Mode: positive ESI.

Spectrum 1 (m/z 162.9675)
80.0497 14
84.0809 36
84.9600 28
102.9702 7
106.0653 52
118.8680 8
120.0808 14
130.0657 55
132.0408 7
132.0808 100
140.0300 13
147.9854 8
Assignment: Reads as inorganic or metal-containing ion. This scan alone may not settle the call. RT = 15 s

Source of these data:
Instrument: Q Exactive
This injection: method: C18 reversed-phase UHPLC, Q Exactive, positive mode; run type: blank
Study: SEED - Rat Cecum
Keywords: SEED, CMI, rat, cecum
Accession: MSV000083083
